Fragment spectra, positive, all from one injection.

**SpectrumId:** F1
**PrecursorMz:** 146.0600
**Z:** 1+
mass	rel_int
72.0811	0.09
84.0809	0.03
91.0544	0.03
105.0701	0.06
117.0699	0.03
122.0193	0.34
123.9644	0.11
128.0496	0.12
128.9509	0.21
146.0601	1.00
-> Ion formula probably C9H8NO+. RT = 2.3 min

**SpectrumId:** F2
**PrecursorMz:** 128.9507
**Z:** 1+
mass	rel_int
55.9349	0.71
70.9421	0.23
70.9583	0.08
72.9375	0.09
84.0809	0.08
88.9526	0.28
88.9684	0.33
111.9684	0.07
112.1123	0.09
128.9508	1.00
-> Likely inorganic or metal-containing ion. (p = 0.80). RT = 2.3 min

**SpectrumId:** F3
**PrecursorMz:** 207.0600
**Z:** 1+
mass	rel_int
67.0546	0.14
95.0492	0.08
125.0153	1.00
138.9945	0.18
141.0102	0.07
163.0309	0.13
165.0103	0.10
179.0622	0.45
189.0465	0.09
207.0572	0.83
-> Low-mass fragments fit 95.0492 C6H7O+, 67.0546 C5H7+. RT = 2.4 min

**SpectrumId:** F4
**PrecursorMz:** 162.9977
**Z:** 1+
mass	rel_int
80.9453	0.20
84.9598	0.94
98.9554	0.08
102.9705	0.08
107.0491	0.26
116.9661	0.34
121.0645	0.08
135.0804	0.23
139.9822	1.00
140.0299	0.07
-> Likely inorganic or metal-containing ion. (p = 0.80). RT = 2.2 min

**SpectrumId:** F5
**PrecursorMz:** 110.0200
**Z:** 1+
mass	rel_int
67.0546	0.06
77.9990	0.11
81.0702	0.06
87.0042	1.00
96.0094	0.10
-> Probably not a sample metabolite as such: magnesium adduct ion, MgC2H4N3O+. This scan alone may not settle the call. (p = 0.90). RT = 2.3 min

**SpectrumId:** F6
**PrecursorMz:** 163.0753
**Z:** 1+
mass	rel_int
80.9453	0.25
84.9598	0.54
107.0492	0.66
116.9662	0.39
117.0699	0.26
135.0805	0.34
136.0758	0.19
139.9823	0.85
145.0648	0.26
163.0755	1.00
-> Composition C10H11O2+; not identified further. RT = 2.2 min

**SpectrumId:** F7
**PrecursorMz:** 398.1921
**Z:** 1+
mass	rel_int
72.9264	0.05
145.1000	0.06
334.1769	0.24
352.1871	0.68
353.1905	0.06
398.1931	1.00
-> Precursor loses CH2O2 to 352.1871, CH2O2 + H2O to 334.1769. Tentative formulas, best first: C18H28N3O7+ (score 0.46, explains 65%). RT = 2.2 min

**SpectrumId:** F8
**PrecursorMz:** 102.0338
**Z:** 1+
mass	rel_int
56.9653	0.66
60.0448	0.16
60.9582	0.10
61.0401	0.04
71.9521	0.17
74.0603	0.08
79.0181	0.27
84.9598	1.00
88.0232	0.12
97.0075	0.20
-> No confident match or formula. RT = 2.4 min

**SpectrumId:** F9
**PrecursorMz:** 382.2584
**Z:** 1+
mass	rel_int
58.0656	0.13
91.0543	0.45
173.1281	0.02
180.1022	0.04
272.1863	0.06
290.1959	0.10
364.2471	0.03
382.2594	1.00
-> Ion formula probably C21H36NO5+. This scan alone may not settle the call. (p = 0.75). RT = 2.3 min.
Peak formulas, by exact mass: 58.0656: C3H8N+; 91.0543: C7H7+; 180.1022: C10H14NO2+; 272.1863: C14H26NO4+ (C7H10O lost); 290.1959: C14H28NO5+ (C7H8 lost); 364.2471: C21H34NO4+ (H2O lost); 382.2594: C21H36NO5+ (precursor)

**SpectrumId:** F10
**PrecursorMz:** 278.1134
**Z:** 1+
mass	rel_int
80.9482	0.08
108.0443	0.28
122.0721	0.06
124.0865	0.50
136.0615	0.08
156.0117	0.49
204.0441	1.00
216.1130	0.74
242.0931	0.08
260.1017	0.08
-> Composition C13H16N3O4+; not identified further. This scan alone may not settle the call. (p = 0.97). RT = 2.3 min.
Peak formulas, by exact mass: 108.0443: C6H6NO+ (C7H10N2O3 lost); 122.0721: C6H8N3+ (C7H8O4 lost); 124.0865: C6H10N3+ (C7H6O4 lost); 216.1130: C12H14N3O+ (CH2O3 lost); 242.0931: C13H12N3O2+ (2 H2O lost)

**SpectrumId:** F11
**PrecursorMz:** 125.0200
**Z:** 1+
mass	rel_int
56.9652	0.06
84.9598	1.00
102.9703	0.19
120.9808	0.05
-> Likely inorganic or metal-containing ion. (p = 0.80). RT = 2.4 min

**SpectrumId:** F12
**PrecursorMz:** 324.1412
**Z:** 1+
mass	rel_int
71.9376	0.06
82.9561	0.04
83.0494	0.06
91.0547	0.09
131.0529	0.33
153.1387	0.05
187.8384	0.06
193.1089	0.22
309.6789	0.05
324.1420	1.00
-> Low-mass fragments fit 153.1387 C9H17N2+, 91.0547 C7H7+, 83.0494 C5H7O+. RT = 2.4 min

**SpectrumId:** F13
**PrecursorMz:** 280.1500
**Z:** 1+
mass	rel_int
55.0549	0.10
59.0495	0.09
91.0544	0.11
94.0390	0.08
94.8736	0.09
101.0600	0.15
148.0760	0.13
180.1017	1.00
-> Low-mass fragments fit 101.0600 C5H9O2+, 91.0544 C7H7+, 59.0495 C3H7O+, 55.0549 C4H7+. RT = 2.3 min

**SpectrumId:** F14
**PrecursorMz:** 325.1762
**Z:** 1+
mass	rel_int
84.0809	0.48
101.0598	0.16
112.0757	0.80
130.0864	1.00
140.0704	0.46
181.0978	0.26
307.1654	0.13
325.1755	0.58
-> Ion formula probably C16H25N2O5+. (p = 0.63). RT = 2.4 min.
Peak formulas, by exact mass: 84.0809: C5H10N+; 101.0598: C5H9O2+; 112.0757: C6H10NO+; 130.0864: C6H12NO2+ (C10H13NO3 lost); 140.0704: C7H10NO2+ (C9H15NO3 lost); 181.0978: C9H13N2O2+ (C7H12O3 lost); 307.1654: C16H23N2O4+ (H2O lost); 325.1755: C16H25N2O5+ (precursor)

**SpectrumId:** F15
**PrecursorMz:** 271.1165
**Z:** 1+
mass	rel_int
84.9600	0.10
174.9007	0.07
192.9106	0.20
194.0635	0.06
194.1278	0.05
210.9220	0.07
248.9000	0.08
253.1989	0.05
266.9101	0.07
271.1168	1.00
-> Likely inorganic or metal-containing ion. (p = 0.80). RT = 2.4 min

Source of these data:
Species: Rattus norvegicus
Mass spectrometer: Q Exactive
Preparation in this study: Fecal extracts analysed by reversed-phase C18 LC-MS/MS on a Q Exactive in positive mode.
Material: feces
Setting: normal light-dark cycle
Treatment: control diet
Study: ONR Primary - Rat - fecal
Repository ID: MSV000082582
